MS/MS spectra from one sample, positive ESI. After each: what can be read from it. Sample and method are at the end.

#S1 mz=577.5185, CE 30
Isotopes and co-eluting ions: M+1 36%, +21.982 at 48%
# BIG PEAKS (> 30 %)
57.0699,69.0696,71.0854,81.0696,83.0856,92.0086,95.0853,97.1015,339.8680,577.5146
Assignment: Tentative composition C37H69O4+. tR 1169 s.

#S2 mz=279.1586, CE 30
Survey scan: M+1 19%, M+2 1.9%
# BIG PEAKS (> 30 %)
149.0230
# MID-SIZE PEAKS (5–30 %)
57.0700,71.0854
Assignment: [M+H]+ of C16H22O4; best candidate, uncertain: MEHP, CCCCC(CC)COC(=O)c1ccccc1C(=O)O. Likely class: Benzene and substituted derivatives. Estimated probability 0.67. tR 1170 s.
Chance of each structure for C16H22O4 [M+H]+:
MEHP, CCCCC(CC)COC(=O)c1ccccc1C(=O)O: 0.67
Octyl hydrogen phthalate, CCCCCCCCOC(=O)c1ccccc1C(=O)O: 0.04
other: 0.29
Fragment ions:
57.0700: C4H9+
71.0854: C5H11+
149.0230: C8H5O3+

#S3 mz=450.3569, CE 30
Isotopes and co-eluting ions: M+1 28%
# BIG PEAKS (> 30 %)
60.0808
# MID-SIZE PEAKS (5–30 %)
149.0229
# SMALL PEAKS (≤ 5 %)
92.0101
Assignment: Composition C27H48NO4+; not identified further. A better scan would help confirm this. Estimated probability 0.95. tR 1171 s.
Fragment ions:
60.0808: C3H10N+
149.0229: C8H5O3+

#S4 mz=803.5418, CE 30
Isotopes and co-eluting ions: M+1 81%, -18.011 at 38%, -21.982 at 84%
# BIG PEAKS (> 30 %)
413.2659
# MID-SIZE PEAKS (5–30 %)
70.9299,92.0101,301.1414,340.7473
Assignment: Tentative composition C48H76NaO8+. Likely class: Steroids and steroid derivatives. Estimated probability 0.82. tR 1172 s.
Fragment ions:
413.2659: C24H38NaO4+

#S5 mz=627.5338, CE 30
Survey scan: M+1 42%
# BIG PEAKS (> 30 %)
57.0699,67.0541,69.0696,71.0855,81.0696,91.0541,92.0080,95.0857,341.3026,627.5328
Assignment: Tentative composition C41H71O4+. Estimated probability 0.59. tR 1172 s.
Fragment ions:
57.0699: C4H9+
67.0541: C5H7+
69.0696: C5H9+
71.0855: C5H11+
81.0696: C6H9+
91.0541: C7H7+
95.0857: C7H11+
627.5328: C41H71O4+ (precursor)

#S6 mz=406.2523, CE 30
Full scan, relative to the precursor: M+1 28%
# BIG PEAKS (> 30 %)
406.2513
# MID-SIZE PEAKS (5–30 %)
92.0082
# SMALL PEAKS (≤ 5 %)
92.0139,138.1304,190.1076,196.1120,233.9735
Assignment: Tentative composition C30H32N+. A better scan would help confirm this. tR 1174 s.

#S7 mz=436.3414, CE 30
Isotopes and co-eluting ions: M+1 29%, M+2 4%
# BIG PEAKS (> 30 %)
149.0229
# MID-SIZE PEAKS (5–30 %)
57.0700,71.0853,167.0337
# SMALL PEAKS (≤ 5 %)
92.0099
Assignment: Likely formula C26H42O4 ([M+NH4]+, ion C26H46NO4+). Likely class: Benzene and substituted derivatives. Estimated probability 0.93. tR 1176 s.
Chance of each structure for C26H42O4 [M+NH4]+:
Dinonyl phthalate, CCCCCCCCCOC(=O)c1ccccc1C(=O)OCCCCCCCCC: 0.11
Octyl decyl phthalate, CCCCCCCCCCOC(=O)c1ccccc1C(=O)OCCCCCCCC: 0.05
1-O-heptyl 2-O-undecyl benzene-1,2-dicarboxylate, CCCCCCCCCCCOC(=O)c1ccccc1C(=O)OCCCCCCC: 0.04
bis(2-ethylheptyl) benzene-1,2-dicarboxylate, CCCCCC(CC)COC(=O)c1ccccc1C(=O)OCC(CC)CCCCC: 0.03
other: 0.77
Fragment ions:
57.0700: C4H9+
71.0853: C5H11+
149.0229: C8H5O3+
167.0337: C8H7O4+

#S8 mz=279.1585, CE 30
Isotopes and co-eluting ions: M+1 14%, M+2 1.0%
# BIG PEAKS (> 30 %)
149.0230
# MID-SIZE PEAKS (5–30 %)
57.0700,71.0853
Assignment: [M+H]+ of C16H22O4; best candidate, uncertain: MEHP, CCCCC(CC)COC(=O)c1ccccc1C(=O)O. Likely class: Benzene and substituted derivatives. Estimated probability 0.66. tR 1176 s.
Chance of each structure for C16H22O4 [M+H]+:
MEHP, CCCCC(CC)COC(=O)c1ccccc1C(=O)O: 0.66
Octyl hydrogen phthalate, CCCCCCCCOC(=O)c1ccccc1C(=O)O: 0.04
other: 0.30
Fragment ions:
57.0700: C4H9+
71.0853: C5H11+
149.0230: C8H5O3+

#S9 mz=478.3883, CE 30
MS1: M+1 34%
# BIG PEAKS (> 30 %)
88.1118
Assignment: Tentative composition C29H52NO4+. Likely class: Steroids and steroid derivatives. Estimated probability 0.83. tR 1177 s.
Fragment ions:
88.1118: C5H14N+

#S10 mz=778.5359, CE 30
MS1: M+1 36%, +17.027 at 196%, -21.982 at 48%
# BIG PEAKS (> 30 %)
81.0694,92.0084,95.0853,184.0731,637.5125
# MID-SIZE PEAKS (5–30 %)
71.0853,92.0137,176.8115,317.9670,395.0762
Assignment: Tentative composition C44H77NO8P+. tR 1179 s.

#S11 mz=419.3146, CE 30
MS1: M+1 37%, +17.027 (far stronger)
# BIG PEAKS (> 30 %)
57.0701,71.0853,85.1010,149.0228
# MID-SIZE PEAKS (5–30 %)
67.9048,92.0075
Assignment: Likely formula C26H42O4 ([M+H]+, ion C26H43O4+). Estimated probability 0.97. tR 1179 s.
Chance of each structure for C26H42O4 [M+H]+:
Diisononyl phthalate, CC(C)CCCCCCOC(=O)c1ccccc1C(=O)OCCCCCCC(C)C: 0.30
Bis(3,5,5-trimethylhexyl) phthalate, CC(CCOC(=O)c1ccccc1C(=O)OCCC(C)CC(C)(C)C)CC(C)(C)C: 0.05
bis(2,4-dimethylheptyl) benzene-1,2-dicarboxylate, CCCC(C)CC(C)COC(=O)c1ccccc1C(=O)OCC(C)CC(C)CCC: 0.03
other: 0.62
Fragment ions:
57.0701: C4H9+
71.0853: C5H11+
85.1010: C6H13+
149.0228: C8H5O3+

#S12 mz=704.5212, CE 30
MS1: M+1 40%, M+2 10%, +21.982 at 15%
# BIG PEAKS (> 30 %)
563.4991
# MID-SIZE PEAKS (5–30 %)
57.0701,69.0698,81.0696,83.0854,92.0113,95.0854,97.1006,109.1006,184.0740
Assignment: Composition C38H75NO8P+; not identified further. Likely class: Glycerophospholipids. Estimated probability 1.00. tR 1181 s.
Fragment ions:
57.0701: C4H9+
69.0698: C5H9+
81.0696: C6H9+
83.0854: C6H11+
95.0854: C7H11+
97.1006: C7H13+
109.1006: C8H13+

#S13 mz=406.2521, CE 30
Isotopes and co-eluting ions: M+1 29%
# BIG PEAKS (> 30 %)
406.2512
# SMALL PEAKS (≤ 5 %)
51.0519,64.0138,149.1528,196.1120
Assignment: Tentative composition C30H32N+. A better scan would help confirm this. tR 1181 s.

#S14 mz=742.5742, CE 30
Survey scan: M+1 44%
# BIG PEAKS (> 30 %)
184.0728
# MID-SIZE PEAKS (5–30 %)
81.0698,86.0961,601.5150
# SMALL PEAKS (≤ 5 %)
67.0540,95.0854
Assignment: Likely formula C42H80NO7P ([M+H]+, ion C42H81NO7P+). Likely class: Glycerophospholipids. Estimated probability 0.85. tR 1182 s.
Fragment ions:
67.0540: C5H7+
81.0698: C6H9+
86.0961: C5H12N+
95.0854: C7H11+
184.0728: C5H15NO4P+

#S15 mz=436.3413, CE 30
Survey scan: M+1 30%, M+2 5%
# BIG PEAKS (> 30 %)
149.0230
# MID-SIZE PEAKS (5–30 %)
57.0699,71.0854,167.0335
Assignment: Likely formula C26H42O4 ([M+NH4]+, ion C26H46NO4+). Likely class: Benzene and substituted derivatives. Estimated probability 0.93. tR 1182 s.
Chance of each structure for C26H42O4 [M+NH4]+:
Dinonyl phthalate, CCCCCCCCCOC(=O)c1ccccc1C(=O)OCCCCCCCCC: 0.11
Octyl decyl phthalate, CCCCCCCCCCOC(=O)c1ccccc1C(=O)OCCCCCCCC: 0.05
1-O-heptyl 2-O-undecyl benzene-1,2-dicarboxylate, CCCCCCCCCCCOC(=O)c1ccccc1C(=O)OCCCCCCC: 0.04
bis(2-ethylheptyl) benzene-1,2-dicarboxylate, CCCCCC(CC)COC(=O)c1ccccc1C(=O)OCC(CC)CCCCC: 0.03
other: 0.77
Fragment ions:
57.0699: C4H9+
71.0854: C5H11+
149.0230: C8H5O3+
167.0335: C8H7O4+

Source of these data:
Species: Mus musculus
Instrument: Thermo Q Exactive Orbitrap
Strain: 3T3-L1
Time: 96 h
Treatment: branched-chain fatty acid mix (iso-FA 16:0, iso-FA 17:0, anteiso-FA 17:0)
Dose: 100 uM
Material: differentiated adipocytes (cultured cells)
Genotype: wild type
Title: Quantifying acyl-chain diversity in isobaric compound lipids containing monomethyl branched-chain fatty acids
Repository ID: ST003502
